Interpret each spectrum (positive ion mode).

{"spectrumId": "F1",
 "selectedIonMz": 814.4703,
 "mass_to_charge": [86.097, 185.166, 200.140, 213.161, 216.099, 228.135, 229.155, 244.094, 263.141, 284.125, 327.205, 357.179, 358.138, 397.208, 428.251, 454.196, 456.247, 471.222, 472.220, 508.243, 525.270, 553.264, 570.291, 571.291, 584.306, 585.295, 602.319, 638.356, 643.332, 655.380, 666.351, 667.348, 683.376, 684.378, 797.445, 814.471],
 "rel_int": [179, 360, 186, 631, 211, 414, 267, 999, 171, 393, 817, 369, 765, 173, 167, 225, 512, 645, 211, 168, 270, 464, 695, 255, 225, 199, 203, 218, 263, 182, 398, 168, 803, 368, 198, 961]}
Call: Tentative composition C36H64N9O12+. (p = 0.69). RT 3.6 min.
Peaks:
86.097 C5H12N+
185.166 C10H21N2O+
200.140 C9H18N3O2+
213.161 C11H21N2O2+
228.135 C10H18N3O3+
797.445 C36H61N8O12+ (NH3 lost)
814.471 C36H64N9O12+ (precursor)

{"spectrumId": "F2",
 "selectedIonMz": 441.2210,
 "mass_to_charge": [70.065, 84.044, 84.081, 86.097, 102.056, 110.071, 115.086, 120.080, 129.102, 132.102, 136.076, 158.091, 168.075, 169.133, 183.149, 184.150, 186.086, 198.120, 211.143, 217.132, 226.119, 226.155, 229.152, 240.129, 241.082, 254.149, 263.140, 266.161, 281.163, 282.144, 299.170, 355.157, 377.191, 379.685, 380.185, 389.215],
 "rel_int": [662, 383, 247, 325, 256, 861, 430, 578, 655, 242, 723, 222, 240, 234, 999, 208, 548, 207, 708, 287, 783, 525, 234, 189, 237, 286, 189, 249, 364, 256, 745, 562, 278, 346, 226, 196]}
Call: Small ions: 115.086 C5H11N2O+, 102.056 C4H8NO2+, 86.097 C5H12N+, 84.081 C5H10N+, 70.065 C4H8N+. Possible markers: 86.097 (leucine or isoleucine immonium), 84.081 (lysine or pipecolate immonium), 70.065 (proline immonium). RT 3.5 min.

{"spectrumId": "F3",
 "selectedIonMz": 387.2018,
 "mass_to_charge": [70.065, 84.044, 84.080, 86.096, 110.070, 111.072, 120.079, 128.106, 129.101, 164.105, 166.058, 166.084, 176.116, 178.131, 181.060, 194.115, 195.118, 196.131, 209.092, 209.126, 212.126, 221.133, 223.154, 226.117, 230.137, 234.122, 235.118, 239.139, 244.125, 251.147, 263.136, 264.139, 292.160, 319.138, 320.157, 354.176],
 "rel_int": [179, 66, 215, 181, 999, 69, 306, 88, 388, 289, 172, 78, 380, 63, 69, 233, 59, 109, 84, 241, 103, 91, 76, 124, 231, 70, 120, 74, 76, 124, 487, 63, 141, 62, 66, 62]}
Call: Small ions: 86.096 C5H12N+, 84.080 C5H10N+, 70.065 C4H8N+. Possible markers: 86.096 (leucine or isoleucine immonium), 84.080 (lysine or pipecolate immonium), 70.065 (proline immonium). RT 3.0 min.

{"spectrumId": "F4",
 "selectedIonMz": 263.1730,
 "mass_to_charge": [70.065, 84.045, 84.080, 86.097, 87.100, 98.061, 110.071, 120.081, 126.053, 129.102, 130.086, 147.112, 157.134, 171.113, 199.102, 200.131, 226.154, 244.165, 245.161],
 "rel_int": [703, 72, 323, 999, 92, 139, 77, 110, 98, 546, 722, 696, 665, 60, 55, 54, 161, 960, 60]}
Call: Small ions: 86.097 C5H12N+, 84.080 C5H10N+, 70.065 C4H8N+. Possible markers: 86.097 (leucine or isoleucine immonium), 84.080 (lysine or pipecolate immonium), 70.065 (proline immonium). RT 0.5 min.

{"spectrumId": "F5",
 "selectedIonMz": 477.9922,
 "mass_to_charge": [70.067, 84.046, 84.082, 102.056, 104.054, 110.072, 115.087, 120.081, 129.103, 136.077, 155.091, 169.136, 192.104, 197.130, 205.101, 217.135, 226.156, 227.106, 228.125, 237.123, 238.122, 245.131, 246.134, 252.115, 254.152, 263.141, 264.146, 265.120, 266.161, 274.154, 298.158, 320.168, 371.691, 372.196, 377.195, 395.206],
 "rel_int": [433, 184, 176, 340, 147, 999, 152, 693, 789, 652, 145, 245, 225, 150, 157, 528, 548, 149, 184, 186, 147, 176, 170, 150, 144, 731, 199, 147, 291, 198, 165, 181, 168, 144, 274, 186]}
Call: Small ions: 169.136 C9H17N2O+, 115.087 C5H11N2O+, 102.056 C4H8NO2+, 84.082 C5H10N+, 84.046 C4H6NO+, 70.067 C4H8N+. Possible markers: 84.082 (lysine or pipecolate immonium), 84.046 (glutamate or glutamine fragment), 70.067 (proline immonium). RT 3.6 min.

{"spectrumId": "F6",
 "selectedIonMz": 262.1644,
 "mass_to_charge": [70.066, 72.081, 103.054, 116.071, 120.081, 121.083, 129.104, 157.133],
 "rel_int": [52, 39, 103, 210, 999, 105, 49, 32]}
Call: Small ions: 116.071 C5H10NO2+, 70.066 C4H8N+. Candidate ion formulas, none certain: C12H24NO5+ (69% of fragment height); C16H24NS+ (58% of fragment height). RT 2.2 min.

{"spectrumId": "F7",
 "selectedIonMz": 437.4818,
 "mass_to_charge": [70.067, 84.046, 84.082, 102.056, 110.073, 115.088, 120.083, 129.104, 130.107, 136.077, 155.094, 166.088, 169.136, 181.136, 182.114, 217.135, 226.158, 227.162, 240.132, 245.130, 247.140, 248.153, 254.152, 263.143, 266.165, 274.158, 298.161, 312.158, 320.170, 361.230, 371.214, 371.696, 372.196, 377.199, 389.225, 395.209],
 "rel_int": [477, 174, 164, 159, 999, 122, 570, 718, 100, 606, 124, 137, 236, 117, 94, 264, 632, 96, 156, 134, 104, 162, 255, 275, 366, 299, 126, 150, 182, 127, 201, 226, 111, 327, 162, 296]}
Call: Small ions: 115.088 C5H11N2O+, 102.056 C4H8NO2+, 84.082 C5H10N+, 84.046 C4H6NO+, 70.067 C4H8N+. Possible markers: 84.082 (lysine or pipecolate immonium), 84.046 (glutamate or glutamine fragment), 70.067 (proline immonium). RT 3.6 min.

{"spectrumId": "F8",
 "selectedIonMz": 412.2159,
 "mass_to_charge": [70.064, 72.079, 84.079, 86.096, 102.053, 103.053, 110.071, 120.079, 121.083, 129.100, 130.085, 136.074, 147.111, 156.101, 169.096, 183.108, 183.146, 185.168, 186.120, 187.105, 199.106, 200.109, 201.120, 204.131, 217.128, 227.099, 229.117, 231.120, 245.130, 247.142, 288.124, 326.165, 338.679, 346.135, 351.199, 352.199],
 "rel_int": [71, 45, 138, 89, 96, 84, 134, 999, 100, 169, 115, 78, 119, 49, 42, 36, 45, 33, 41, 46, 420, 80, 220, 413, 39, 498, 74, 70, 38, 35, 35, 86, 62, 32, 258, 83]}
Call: Small ions: 147.111 C6H15N2O2+, 86.096 C5H12N+, 84.079 C5H10N+, 70.064 C4H8N+. RT 3.4 min.

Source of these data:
Species: Mus musculus
MS platform: impact
Sample: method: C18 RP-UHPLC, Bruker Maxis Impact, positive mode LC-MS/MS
